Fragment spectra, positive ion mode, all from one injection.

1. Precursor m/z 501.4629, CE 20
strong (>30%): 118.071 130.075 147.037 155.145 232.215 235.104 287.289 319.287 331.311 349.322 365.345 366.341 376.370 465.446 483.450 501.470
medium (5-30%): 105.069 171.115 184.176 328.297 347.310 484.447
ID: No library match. Candidate ion formulas, none certain: C29H61N2O4+ (53% of fragment height). Neutral losses: H2O to 483.450, 2 H2O to 465.446. Low-mass fragments fit 155.145 C10H19O+. Observed at 354 s.

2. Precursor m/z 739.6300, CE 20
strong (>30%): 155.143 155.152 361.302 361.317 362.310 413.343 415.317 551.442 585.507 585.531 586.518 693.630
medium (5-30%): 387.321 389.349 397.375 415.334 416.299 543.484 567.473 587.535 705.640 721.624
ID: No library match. Candidate ion formulas, none certain: C47H83N2O4+ (100% of fragment height). Neutral losses: H2O to 721.624, H2S to 705.640, CH2O2 to 693.630. Low-mass fragments fit 155.152 C9H19N2+. Observed at 355 s.

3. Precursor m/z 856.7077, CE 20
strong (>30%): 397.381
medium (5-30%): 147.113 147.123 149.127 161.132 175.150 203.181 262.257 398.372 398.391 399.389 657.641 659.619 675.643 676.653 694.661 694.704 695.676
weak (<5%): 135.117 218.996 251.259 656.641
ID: [M+NH4]+ of C53H90O7; a weak lead is CCCCCC=CCC=CCCCCCCCC(=O)OCC1OC(OC2CCC3(C)C(=CCC4C3CCC3(C)C(C(C)CCC(CC)C(C)C)CCC43)C2)C(O)C(O)C1O or something close to it. Class: Steroids and steroid derivatives. Observed at 355 s.
Fragment ions: 695.676 C48H87O2+; 675.643 C48H83O+; 656.641 C44H82NO2+; 397.381 C29H49+; 203.181 C15H23+; 175.150 C13H19+; 161.132 C12H17+
Candidates for C53H90O7 [M+NH4]+, with the chance of each: CCCCCC=CCC=CCCCCCCCC(=O)OCC1OC(OC2CCC3(C)C(=CCC4C3CCC3(C)C(C(C)CCC(CC)C(C)C)CCC43)C2)C(O)C(O)C1O, p=57%; CCCCCC=CCC=CCCCCCCCC(=O)OC1C(O)C(CO)OC(OC2CCC3(C)C(=CCC4C3CCC3(C)C(C(C)CCC(CC)C(C)C)CCC43)C2)C1O, p=9%; none of these, p=34%

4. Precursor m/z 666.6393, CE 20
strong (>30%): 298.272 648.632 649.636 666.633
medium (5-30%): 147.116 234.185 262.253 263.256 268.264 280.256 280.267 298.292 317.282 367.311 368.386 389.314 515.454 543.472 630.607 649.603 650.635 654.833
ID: Probably Cer 42:1;O3, C42H83NO4, as [M+H]+. Observed at 355 s.
Fragment ions: 666.633 C42H84NO4+ (precursor); 648.632 C42H82NO3+; 368.386 C24H50NO+; 317.282 C22H37O+; 298.272 C18H36NO2+; 280.267 C18H34NO+; 268.264 C17H34NO+; 262.253 C18H32N+; 234.185 C15H24NO+; 147.116 C11H15+

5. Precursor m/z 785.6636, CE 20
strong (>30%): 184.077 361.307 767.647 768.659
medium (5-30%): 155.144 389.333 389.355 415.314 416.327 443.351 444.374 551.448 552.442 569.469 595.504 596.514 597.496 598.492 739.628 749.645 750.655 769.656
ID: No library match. No formula scored well. Neutral losses: 2 H2O to 749.645, C2H6O to 739.628. Observed at 356 s.

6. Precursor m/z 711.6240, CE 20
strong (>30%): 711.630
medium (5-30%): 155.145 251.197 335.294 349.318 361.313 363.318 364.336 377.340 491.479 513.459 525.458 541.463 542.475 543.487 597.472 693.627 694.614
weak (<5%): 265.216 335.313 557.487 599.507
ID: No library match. Candidate ion formulas, none certain: C42H83N2O6+ (87% of fragment height). Low-mass fragments fit 155.145 C10H19O+. Observed at 357 s.

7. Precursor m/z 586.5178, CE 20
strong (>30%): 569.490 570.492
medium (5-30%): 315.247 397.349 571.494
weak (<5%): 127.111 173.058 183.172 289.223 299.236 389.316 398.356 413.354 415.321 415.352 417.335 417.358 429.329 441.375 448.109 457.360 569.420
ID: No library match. Candidate ion formulas, none certain: C33H68N3O5+ (84% of fragment height). Neutral losses: NH3 to 569.490. Observed at 358 s.

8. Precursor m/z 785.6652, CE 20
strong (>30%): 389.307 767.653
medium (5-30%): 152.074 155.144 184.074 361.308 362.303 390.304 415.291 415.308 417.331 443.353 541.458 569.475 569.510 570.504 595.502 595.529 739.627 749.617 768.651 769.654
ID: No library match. No formula scored well. Neutral losses: H2O to 767.653, C2H6O to 739.627. Observed at 358 s.

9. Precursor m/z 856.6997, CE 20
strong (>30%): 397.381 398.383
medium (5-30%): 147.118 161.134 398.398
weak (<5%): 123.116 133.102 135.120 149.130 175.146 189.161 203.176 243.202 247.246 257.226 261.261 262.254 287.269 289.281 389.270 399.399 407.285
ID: [M+NH4]+ of C53H90O7; a weak lead is CCCCCC=CCC=CCCCCCCCC(=O)OCC1OC(OC2CCC3(C)C(=CCC4C3CCC3(C)C(C(C)CCC(CC)C(C)C)CCC43)C2)C(O)C(O)C1O or something close to it. Observed at 359 s.
Fragment ions: 398.398 C25H52NO2+; 397.381 C29H49+; 161.134 C12H17+; 147.118 C11H15+; 123.116 C9H15+
Candidates for C53H90O7 [M+NH4]+, with the chance of each: CCCCCC=CCC=CCCCCCCCC(=O)OCC1OC(OC2CCC3(C)C(=CCC4C3CCC3(C)C(C(C)CCC(CC)C(C)C)CCC43)C2)C(O)C(O)C1O, p=61%; CCCCCC=CCC=CCCCCCCCC(=O)OC1C(O)C(CO)OC(OC2CCC3(C)C(=CCC4C3CCC3(C)C(C(C)CCC(CC)C(C)C)CCC43)C2)C1O, p=9%; none of these, p=30%

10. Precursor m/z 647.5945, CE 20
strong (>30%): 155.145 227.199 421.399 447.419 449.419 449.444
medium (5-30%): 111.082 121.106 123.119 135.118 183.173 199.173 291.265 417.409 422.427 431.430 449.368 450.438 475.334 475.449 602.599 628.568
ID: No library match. No formula scored well. Low-mass fragments fit 135.118 C10H15+, 123.119 C9H15+, 111.082 C7H11O+. Observed at 360 s.

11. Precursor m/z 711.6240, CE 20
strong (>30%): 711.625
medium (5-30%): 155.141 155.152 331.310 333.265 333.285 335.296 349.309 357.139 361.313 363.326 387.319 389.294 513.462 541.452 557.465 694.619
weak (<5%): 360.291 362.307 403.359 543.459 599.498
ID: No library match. Candidate ion formulas, none certain: C42H83N2O6+ (90% of fragment height). Observed at 361 s.

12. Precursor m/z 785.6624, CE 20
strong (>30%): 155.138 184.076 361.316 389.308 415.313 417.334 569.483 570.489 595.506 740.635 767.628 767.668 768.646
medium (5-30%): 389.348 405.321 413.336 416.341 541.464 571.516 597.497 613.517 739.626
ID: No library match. No formula scored well. Neutral losses: C2H6O to 739.626. Observed at 361 s.

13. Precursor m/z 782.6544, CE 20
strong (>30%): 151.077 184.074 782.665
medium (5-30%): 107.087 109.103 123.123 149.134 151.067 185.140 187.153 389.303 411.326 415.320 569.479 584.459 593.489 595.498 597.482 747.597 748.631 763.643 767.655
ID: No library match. No formula scored well. Low-mass fragments fit 149.134 C11H17+, 109.103 C8H13+. Observed at 362 s.

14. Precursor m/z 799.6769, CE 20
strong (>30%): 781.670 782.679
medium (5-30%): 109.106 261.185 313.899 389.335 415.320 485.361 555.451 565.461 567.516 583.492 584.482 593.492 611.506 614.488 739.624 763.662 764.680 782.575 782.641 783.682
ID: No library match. No formula scored well. Neutral losses: H2O to 781.670, 2 H2O to 763.662. Observed at 363 s.

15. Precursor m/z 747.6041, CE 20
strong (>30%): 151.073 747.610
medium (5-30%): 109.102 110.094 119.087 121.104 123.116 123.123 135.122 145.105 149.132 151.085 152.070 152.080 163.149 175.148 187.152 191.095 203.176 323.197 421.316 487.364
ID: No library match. No formula scored well. Low-mass fragments fit 163.149 C12H19+, 109.102 C8H13+. Observed at 363 s.

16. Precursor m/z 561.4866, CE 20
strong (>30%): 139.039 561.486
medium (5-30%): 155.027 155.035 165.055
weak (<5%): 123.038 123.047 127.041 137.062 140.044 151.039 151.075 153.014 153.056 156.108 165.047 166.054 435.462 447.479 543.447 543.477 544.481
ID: Best ion formula, uncertain: C36H65O4+. Class: Organooxygen compounds. Observed at 364 s.
Fragment ions: 561.486 C36H65O4+ (precursor); 543.477 C36H63O3+; 165.055 C9H9O3+; 155.035 C7H7O4+; 151.075 C9H11O2+; 139.039 C7H7O3+; 127.041 C6H7O3+

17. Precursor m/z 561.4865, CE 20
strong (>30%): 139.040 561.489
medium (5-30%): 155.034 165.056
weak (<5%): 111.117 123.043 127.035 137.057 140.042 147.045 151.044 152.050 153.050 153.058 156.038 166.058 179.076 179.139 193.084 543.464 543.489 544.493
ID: Best ion formula, uncertain: C36H65O4+. This scan alone may not settle the call. Observed at 368 s.
Fragment ions: 561.489 C36H65O4+ (precursor); 165.056 C9H9O3+; 155.034 C7H7O4+; 147.045 C9H7O2+; 139.040 C7H7O3+; 123.043 C7H7O2+

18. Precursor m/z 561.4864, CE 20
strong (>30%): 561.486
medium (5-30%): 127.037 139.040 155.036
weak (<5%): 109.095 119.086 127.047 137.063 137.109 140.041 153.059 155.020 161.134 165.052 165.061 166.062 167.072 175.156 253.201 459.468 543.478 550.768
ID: Best ion formula, uncertain: C36H65O4+. This scan alone may not settle the call. Observed at 369 s.

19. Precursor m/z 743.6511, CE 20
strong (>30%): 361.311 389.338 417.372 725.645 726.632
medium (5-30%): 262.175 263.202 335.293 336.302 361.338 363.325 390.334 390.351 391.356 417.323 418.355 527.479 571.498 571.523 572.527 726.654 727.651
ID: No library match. Candidate ion formulas, none certain: C43H87N2O7+ (100% of fragment height). Neutral losses: NH3 to 726.632, H2O to 725.645. Observed at 370 s.

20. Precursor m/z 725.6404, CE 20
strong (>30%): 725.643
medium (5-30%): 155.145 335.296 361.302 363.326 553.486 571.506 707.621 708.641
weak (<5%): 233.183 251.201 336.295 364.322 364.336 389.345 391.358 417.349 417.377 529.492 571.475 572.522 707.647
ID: The ion at 363.326 would be the monomer if this is a proton-bound dimer. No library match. No formula scored well. Observed at 371 s.

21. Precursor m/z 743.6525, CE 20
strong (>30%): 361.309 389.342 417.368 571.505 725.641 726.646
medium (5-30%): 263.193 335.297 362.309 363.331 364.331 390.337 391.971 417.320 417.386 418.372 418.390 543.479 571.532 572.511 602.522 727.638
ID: Best ion formula, uncertain: C48H87O5+. Observed at 373 s.
Fragment ions: 725.641 C48H85O4+; 571.532 C35H71O5+; 571.505 C38H67O3+; 543.479 C36H63O3+; 417.368 C28H49O2+; 389.342 C26H45O2+; 361.309 C24H41O2+; 335.297 C22H39O2+

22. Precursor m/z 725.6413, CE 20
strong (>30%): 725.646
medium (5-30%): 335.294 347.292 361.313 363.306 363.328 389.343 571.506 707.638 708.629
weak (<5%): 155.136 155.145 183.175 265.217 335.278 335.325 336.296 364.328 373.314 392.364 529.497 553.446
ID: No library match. No formula scored well. Neutral losses: H2O to 707.638. Low-mass fragments fit 155.145 C10H19O+. Observed at 374 s.

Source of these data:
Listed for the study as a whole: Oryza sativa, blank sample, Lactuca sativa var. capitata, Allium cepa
Acquired on: Waters Xevo G2 Q-Tof
Sample: tissue: shoot system; organism: Houttuynia cordata
Title: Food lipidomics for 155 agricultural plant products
